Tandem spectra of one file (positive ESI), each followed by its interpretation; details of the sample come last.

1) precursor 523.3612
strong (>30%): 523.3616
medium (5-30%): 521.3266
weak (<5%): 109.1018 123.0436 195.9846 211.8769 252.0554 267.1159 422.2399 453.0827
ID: Ion formula probably C28H52NaO7+. A better scan would help confirm this. Elutes at 7.4 min.

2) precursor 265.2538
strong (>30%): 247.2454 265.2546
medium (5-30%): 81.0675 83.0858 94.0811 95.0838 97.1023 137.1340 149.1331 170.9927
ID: Fragments with one fitting formula: 149.1331 C11H17+, 83.0858 C6H11+. Formula: undetermined. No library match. Elutes at 7.4 min.

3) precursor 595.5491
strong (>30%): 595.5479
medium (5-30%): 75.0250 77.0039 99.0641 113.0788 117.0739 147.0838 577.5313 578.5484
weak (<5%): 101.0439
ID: Formula: undetermined. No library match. Elutes at 7.4 min.

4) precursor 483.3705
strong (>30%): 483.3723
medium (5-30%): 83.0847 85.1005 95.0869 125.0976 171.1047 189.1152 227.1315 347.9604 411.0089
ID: Formula: undetermined. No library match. Elutes at 7.4 min.

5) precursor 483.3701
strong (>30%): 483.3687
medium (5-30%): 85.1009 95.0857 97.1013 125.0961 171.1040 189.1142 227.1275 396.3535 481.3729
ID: Fragments with one fitting formula: 125.0961 C8H13O+, 97.1013 C7H13+, 95.0857 C7H11+, 85.1009 C6H13+. Formula: undetermined. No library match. Elutes at 7.4 min.

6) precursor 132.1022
strong (>30%): 86.0964 [C5H12N+ loss of CH2O2] 115.9649 132.1030 [C6H14NO2+ (precursor)]
medium (5-30%): 83.9954 87.0970 92.9012 97.0081 109.0191 113.9699 116.9751
ID: [M+H]+ of C6H13NO2; a weak lead is Leucine, CC(C)CC(N)C(=O)O or something close to it. Likely class: Carboxylic acids and derivatives. A better scan would help confirm this. Confidence 0.60. Elutes at 7.4 min.
Candidates for C6H13NO2 [M+H]+, with the chance of each: Leucine, CC(C)CC(N)C(=O)O: 0.60; Isoleucine, CCC(C)C(N)C(=O)O: 0.05; other: 0.35

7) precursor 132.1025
strong (>30%): 86.0966 [C5H12N+ loss of CH2O2]
medium (5-30%): 87.0999 88.0049 106.9231 110.0189 115.9643 116.0708 [C5H10NO2+ loss of CH4] 126.9684 132.1019 [C6H14NO2+ (precursor)]
weak (<5%): 83.9950
ID: Likely formula C6H13NO2 ([M+H]+, ion C6H14NO2+). Likely class: Carboxylic acids and derivatives. A better scan would help confirm this. Confidence 0.93. Elutes at 7.5 min.
Candidates for C6H13NO2 [M+H]+, with the chance of each: Leucine, CC(C)CC(N)C(=O)O: 0.47; Isoleucine, CCC(C)C(N)C(=O)O: 0.06; other: 0.47

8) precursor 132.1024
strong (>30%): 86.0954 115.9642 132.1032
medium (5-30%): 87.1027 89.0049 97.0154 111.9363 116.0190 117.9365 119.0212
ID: The ion is C6H14NO2+. A better scan would help confirm this. Elutes at 7.5 min.

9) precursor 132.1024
strong (>30%): 86.0968 [C5H12N+ loss of CH2O2]
medium (5-30%): 89.0029 97.0100 115.9648 118.9709 126.9417 132.1014 [C6H14NO2+ (precursor)]
weak (<5%): 87.0961 100.0147 128.9627
ID: [M+H]+ of C6H13NO2; a weak lead is Leucine, CC(C)CC(N)C(=O)O or something close to it. Likely class: Carboxylic acids and derivatives. Confidence 0.52. Elutes at 7.5 min.
Candidates for C6H13NO2 [M+H]+, with the chance of each: Leucine, CC(C)CC(N)C(=O)O: 0.52; Isoleucine, CCC(C)C(N)C(=O)O: 0.07; other: 0.41

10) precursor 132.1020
strong (>30%): 86.0963 [C5H12N+ loss of CH2O2]
medium (5-30%): 78.9994 88.0043 92.9034 106.0146 115.9645 120.9116 130.0636 132.1031 [C6H14NO2+ (precursor)]
weak (<5%): 91.9033
ID: [M+H]+ of C6H13NO2; a weak lead is Leucine, CC(C)CC(N)C(=O)O or something close to it. Likely class: Carboxylic acids and derivatives. Confidence 0.50. Elutes at 7.5 min.
Candidates for C6H13NO2 [M+H]+, with the chance of each: Leucine, CC(C)CC(N)C(=O)O: 0.50; Isoleucine, CCC(C)C(N)C(=O)O: 0.07; other: 0.43

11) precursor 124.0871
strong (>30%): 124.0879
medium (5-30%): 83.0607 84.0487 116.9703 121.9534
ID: Ion formula probably C6H10N3+. Elutes at 7.6 min.

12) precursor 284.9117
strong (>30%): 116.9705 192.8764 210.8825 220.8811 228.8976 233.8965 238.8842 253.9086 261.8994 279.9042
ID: Likely inorganic or metal-containing ion. Confidence 0.65. Elutes at 7.6 min.

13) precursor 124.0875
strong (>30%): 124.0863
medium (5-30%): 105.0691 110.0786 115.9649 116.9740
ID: Ion formula probably C6H10N3+. Elutes at 7.6 min.

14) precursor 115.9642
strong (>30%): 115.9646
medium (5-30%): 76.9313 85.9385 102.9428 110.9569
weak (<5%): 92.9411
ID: Likely inorganic or metal-containing ion. Confidence 0.65. Elutes at 7.7 min.

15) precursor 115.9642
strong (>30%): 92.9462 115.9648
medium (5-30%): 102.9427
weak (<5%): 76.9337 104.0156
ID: Likely inorganic or metal-containing ion. Confidence 0.65. Elutes at 7.7 min.

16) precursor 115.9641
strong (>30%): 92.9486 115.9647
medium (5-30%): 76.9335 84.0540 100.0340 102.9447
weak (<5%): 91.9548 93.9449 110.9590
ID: Likely inorganic or metal-containing ion. Confidence 0.80. Elutes at 7.7 min.

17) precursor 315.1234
strong (>30%): 105.0327 [C7H5O+] 149.0607 [C9H9O2+]
medium (5-30%): 75.0271 84.0838 85.0991 174.0768 177.9642 183.0673 197.0764 253.1876
ID: [M+H]+ of C18H18O5; best candidate, uncertain: Diethylene glycol dibenzoate, O=C(OCCOCCOC(=O)c1ccccc1)c1ccccc1. Likely class: Benzene and substituted derivatives. Confidence 0.51. Elutes at 7.7 min.
Candidates for C18H18O5 [M+H]+, with the chance of each: Diethylene glycol dibenzoate, O=C(OCCOCCOC(=O)c1ccccc1)c1ccccc1: 0.51; other: 0.49

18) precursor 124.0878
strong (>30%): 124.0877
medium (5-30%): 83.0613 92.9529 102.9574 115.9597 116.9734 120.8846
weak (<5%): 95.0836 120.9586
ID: Ion formula probably C6H10N3+. A better scan would help confirm this. Elutes at 7.7 min.

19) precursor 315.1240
strong (>30%): 149.0597 [C9H9O2+]
medium (5-30%): 105.0325 135.0695 137.0619 142.9983 [C5H3O5+] 148.9773 150.0643 267.9097 294.0295 313.2951
ID: [M+H]+ of C18H18O5; best candidate, uncertain: Diethylene glycol dibenzoate, O=C(OCCOCCOC(=O)c1ccccc1)c1ccccc1. Confidence 0.51. Elutes at 7.7 min.
Candidates for C18H18O5 [M+H]+, with the chance of each: Diethylene glycol dibenzoate, O=C(OCCOCCOC(=O)c1ccccc1)c1ccccc1: 0.51; other: 0.49

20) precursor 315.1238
strong (>30%): 105.0332 [C7H5O+ benzoyl] 149.0599 [C9H9O2+]
medium (5-30%): 77.0057 95.0832 115.9654 145.0170 174.1265 209.8918 246.9145 290.2187
ID: Likely Diethylene glycol dibenzoate, O=C(OCCOCCOC(=O)c1ccccc1)c1ccccc1 (C18H18O5, [M+H]+). Confidence 0.71. Elutes at 7.8 min.
Candidates for C18H18O5 [M+H]+, with the chance of each: Diethylene glycol dibenzoate, O=C(OCCOCCOC(=O)c1ccccc1)c1ccccc1: 0.71; 2-[2-(2-benzoyloxyethoxy)ethyl]benzoic acid, O=C(OCCOCCc1ccccc1C(=O)O)c1ccccc1: 0.07; other: 0.22

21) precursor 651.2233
strong (>30%): 337.1061 [C18H18NaO5+]
medium (5-30%): 87.0416 108.0881 115.0774 117.0903 [C6H13O2+] 137.1095 290.1968 338.1095 648.4448 649.4669
ID: Ion formula probably C36H36NaO10+. A better scan would help confirm this. Confidence 0.81. Elutes at 7.8 min.

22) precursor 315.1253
strong (>30%): 149.0606 [C9H9O2+]
medium (5-30%): 105.0341 [C7H5O+ benzoyl] 106.0349 115.9641 148.9800 150.0643 158.9656 192.1474 230.2521 266.8801
ID: Likely Diethylene glycol dibenzoate, O=C(OCCOCCOC(=O)c1ccccc1)c1ccccc1 (C18H18O5, [M+H]+). A better scan would help confirm this. Confidence 0.84. Elutes at 7.8 min.
Candidates for C18H18O5 [M+H]+, with the chance of each: Diethylene glycol dibenzoate, O=C(OCCOCCOC(=O)c1ccccc1)c1ccccc1: 0.84; other: 0.16

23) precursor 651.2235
strong (>30%): 337.1054 [C18H18NaO5+]
medium (5-30%): 80.0264 [C5H4O+•] 108.0864 117.0889 166.1329 175.1329 [C9H19O3+] 224.1622 252.2671 338.1044 648.5429
ID: Ion formula probably C36H36NaO10+. A better scan would help confirm this. Confidence 0.81. Elutes at 7.8 min.

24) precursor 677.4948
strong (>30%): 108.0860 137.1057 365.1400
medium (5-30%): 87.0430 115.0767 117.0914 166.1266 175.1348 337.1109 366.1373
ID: Fragments with one fitting formula: 117.0914 C6H13O2+. Formula: undetermined. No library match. Elutes at 7.8 min.

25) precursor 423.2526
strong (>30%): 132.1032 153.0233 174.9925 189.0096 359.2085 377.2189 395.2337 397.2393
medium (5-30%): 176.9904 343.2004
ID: Formula: undetermined. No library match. Elutes at 7.9 min.

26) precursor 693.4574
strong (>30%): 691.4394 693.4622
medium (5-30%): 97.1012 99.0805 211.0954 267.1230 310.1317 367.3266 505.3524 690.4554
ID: Fragments with one fitting formula: 99.0805 C6H11O+, 97.1012 C7H13+. Formula: undetermined. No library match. Elutes at 7.9 min.

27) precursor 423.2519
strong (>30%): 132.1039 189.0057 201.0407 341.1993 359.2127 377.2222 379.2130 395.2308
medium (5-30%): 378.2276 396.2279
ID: Formula: undetermined. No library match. Elutes at 7.9 min.

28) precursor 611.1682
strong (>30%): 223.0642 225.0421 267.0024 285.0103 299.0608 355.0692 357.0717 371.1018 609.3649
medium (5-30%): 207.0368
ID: Formula: undetermined. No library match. Elutes at 7.9 min.

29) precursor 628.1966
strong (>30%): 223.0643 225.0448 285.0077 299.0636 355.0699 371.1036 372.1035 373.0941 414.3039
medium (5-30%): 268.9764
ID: Likely siloxane background ion. A better scan would help confirm this. Confidence 0.93. Elutes at 7.9 min.

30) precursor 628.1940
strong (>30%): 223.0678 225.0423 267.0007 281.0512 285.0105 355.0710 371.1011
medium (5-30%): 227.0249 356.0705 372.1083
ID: Formula: undetermined. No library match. Elutes at 7.9 min.

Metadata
Organism or sample type: Homo sapiens
Mass spectrometer: maXis
Clinical group: vaginal birth
Extract: 90% EtOH
Material: stool
Treatment: antibiotic use within <1 week
Title: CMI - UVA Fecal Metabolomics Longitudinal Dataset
